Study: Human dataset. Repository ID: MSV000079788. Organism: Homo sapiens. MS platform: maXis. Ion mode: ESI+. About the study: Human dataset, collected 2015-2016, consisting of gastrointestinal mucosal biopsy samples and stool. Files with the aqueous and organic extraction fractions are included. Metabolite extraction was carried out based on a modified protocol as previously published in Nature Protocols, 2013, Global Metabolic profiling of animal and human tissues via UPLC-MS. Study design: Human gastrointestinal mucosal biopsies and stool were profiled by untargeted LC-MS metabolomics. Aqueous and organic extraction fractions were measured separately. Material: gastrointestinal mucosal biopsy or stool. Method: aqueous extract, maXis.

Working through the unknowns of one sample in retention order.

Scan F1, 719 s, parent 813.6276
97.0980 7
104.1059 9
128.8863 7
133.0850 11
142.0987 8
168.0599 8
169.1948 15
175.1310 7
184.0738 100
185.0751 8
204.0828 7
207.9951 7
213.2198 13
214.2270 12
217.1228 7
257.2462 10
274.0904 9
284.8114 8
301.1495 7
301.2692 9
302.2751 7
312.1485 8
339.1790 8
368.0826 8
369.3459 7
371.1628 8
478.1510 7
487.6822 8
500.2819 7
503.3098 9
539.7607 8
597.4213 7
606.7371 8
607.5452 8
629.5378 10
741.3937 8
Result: By mass alone: 169.1948 C12H25+, 104.1059 C5H14NO+. Formula: undetermined. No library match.

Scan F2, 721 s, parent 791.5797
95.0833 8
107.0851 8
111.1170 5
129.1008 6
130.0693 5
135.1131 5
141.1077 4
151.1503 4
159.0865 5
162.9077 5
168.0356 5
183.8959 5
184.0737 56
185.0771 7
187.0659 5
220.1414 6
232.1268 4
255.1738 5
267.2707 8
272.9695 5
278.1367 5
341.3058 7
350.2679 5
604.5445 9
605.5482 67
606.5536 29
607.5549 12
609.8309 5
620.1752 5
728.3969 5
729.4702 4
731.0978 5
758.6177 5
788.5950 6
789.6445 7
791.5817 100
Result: Ion formula probably C46H81NO7P+. The selected precursor is its M+1 isotope peak. Confidence 0.50.

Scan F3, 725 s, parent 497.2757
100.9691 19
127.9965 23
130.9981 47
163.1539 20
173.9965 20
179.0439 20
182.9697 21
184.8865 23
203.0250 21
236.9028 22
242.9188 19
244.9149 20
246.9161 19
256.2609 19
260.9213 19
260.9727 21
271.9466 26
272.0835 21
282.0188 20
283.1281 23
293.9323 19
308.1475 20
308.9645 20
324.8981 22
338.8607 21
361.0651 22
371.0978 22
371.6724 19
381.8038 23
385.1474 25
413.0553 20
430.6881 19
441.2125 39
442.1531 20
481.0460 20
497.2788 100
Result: Neutral losses: C4H8 to 441.2125. Ion formula probably C28H43NaO4P+. This ion alone may not settle the call. Some main peaks are unassigned, so the spectrum may be mixed.

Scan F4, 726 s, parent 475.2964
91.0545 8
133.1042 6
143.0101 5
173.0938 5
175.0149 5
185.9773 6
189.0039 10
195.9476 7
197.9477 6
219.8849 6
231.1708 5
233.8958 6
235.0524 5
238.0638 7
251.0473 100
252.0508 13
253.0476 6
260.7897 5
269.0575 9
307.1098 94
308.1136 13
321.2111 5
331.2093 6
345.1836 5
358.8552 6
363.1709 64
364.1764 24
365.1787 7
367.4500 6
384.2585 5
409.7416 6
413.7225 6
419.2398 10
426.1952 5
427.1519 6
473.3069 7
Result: Ion formula probably C28H44O4P+. A better scan would help confirm this. Confidence 0.68.
Ranked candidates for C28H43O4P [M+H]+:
- CC(C)(C)CC(C)(C)c1ccc(OP(=O)(O)Oc2ccc(C(C)(C)CC(C)(C)C)cc2)cc1: 19%
- bis(2,4-ditert-butylphenyl) hydrogen phosphate, CC(C)(C)c1ccc(OP(=O)(O)Oc2ccc(C(C)(C)C)cc2C(C)(C)C)c(C(C)(C)C)c1: 6%
- bis(4-tert-butylphenyl) 2-ethylhexyl phosphate, CCCCC(CC)COP(=O)(Oc1ccc(C(C)(C)C)cc1)Oc1ccc(C(C)(C)C)cc1: 5%
- bis(4-octylphenyl) hydrogen phosphate, CCCCCCCCc1ccc(OP(=O)(O)Oc2ccc(CCCCCCCC)cc2)cc1: 4%
- none of these: 66%

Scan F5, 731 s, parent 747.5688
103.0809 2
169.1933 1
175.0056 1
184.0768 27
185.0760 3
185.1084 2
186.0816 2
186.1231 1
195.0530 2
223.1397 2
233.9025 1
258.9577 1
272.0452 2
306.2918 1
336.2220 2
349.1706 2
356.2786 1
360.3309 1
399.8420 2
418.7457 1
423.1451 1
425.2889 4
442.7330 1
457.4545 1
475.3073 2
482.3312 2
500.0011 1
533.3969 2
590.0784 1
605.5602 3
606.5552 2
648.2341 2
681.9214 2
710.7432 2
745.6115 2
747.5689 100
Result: Ion formula probably C40H80N2O8P+. A better scan would help confirm this. Confidence 0.53.

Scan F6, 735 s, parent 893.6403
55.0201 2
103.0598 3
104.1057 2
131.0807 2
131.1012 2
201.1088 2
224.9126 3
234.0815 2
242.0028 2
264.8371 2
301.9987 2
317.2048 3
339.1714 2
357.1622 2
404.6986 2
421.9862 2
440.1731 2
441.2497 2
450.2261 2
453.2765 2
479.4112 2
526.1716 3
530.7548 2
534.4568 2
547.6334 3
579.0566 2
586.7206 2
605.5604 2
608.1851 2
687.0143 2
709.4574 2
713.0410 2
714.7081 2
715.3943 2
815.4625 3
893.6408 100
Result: Ion formula probably C50H95KO8P+. This ion alone may not settle the call.

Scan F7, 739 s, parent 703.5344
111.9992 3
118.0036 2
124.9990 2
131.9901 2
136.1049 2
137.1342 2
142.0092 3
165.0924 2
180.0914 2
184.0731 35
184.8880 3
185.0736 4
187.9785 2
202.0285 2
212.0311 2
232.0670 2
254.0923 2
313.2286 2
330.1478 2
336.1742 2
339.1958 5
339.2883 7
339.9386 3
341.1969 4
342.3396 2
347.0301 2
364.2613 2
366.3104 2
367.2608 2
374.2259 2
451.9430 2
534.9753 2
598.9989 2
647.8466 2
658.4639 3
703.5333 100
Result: Assigned ions: 366.3104 C19H45NO3P+, 339.2883 C21H39O3+, 184.0731 C5H15NO4P+. Ion formula probably C38H76N2O7P+. Confidence 0.56.

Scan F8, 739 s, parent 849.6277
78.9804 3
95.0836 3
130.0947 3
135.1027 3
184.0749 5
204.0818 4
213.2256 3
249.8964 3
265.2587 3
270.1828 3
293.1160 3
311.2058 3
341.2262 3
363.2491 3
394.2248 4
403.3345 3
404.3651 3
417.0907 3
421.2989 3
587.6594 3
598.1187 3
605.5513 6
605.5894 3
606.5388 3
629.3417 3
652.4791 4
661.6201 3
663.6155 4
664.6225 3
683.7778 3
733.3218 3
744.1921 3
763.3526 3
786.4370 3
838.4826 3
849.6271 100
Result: Ion formula probably C45H90N2O10P+. This ion alone may not settle the call. Confidence 0.60.

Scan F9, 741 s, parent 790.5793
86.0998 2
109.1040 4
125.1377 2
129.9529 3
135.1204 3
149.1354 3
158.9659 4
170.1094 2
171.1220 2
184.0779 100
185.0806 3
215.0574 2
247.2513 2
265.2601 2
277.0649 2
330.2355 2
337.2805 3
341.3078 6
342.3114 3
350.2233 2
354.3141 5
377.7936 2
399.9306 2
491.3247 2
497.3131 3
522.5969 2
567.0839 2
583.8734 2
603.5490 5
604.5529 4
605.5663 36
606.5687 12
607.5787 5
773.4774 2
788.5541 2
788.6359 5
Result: Ion formula probably C46H81NO7P+. A better scan would help confirm this. Some main peaks are unassigned, so the spectrum may be mixed.

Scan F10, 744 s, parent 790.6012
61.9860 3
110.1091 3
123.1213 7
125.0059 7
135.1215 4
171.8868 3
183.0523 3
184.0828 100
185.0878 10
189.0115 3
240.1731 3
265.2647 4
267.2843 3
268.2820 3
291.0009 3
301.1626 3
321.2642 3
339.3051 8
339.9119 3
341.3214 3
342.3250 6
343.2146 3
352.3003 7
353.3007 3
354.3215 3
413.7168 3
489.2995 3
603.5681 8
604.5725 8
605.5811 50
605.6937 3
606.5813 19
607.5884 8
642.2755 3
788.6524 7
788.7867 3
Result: Fragment formulas: 606.5813 C39H76NO3+, 604.5725 C36H79NO3P+, 603.5681 C40H75O3+, 352.3003 C25H38N+, 339.3051 C25H39+. The ion is C43H85NO9P+.

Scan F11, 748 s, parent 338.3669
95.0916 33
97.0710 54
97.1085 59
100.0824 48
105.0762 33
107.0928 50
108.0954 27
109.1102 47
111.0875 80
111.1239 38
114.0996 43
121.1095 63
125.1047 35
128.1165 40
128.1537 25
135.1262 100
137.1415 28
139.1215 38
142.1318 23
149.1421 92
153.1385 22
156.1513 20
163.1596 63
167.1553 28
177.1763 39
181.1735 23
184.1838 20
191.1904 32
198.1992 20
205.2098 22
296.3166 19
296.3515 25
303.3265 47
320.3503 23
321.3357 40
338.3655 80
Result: By mass alone: 128.1165 C6H14N3+. Formula: undetermined. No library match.

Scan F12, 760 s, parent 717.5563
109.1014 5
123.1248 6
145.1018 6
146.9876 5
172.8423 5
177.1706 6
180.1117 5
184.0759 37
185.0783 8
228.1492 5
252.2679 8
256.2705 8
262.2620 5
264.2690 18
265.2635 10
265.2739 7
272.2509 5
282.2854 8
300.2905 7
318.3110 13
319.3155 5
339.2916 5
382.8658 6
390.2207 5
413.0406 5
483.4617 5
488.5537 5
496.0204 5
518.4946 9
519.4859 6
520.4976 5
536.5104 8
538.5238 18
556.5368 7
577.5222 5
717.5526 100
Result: A weak lead: PC O-32:2, C40H78NO7P, [M+H]+. The selected precursor is its M+1 isotope peak. Confidence 0.55.

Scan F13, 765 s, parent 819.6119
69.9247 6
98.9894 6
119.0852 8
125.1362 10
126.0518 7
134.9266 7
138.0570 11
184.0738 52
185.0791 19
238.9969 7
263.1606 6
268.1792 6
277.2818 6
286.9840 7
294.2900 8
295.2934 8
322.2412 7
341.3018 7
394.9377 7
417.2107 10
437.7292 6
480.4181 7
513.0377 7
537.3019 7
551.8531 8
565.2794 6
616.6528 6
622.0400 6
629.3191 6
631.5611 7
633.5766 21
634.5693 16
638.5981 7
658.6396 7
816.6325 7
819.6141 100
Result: By mass alone: 119.0852 C9H11+. Formula: undetermined. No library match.

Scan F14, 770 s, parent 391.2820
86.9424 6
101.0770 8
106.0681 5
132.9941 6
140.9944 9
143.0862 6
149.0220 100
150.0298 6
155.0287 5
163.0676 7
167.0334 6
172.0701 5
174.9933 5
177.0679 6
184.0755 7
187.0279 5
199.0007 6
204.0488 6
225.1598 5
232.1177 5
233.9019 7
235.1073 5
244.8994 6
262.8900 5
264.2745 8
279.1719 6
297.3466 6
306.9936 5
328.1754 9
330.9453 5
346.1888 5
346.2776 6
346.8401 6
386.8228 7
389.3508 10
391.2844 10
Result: Assigned ions: 167.0334 C8H7O4+, 149.0220 C8H5O3+, 143.0862 C11H11+. Ion formula probably C24H39O4+. Confidence 0.84.

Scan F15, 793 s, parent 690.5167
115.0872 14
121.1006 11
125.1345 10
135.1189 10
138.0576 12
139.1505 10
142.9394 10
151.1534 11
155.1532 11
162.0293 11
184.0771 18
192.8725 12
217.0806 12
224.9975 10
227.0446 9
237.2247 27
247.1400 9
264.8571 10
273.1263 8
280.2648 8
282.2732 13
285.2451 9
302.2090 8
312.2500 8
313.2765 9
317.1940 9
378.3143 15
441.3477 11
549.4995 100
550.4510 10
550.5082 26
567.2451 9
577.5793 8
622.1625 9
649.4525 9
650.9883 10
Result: Neutral losses: C2H8NO4P to 549.4995. By mass alone: 155.1532 C9H19N2+, 121.1006 C9H13+, 115.0872 C5H11N2O+. Formula: undetermined. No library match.

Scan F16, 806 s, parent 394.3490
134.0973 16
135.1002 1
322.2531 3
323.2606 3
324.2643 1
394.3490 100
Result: [M+H]+ of C28H43N; best candidate, uncertain: DODPA, CC(C)(C)CC(C)(C)c1ccc(Nc2ccc(C(C)(C)CC(C)(C)C)cc2)cc1. Likely class: Benzene and substituted derivatives. Confidence 0.57.
Ranked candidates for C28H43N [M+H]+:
- DODPA, CC(C)(C)CC(C)(C)c1ccc(Nc2ccc(C(C)(C)CC(C)(C)C)cc2)cc1: 57%
- CCCCCC(C)(C)c1ccc(Nc2ccc(C(C)(C)CCCCC)cc2)cc1: 12%
- CCC(C)(C)C(C)(C)c1ccc(Nc2ccc(C(C)(C)C(C)(C)CC)cc2)cc1: 4%
- none of these: 27%
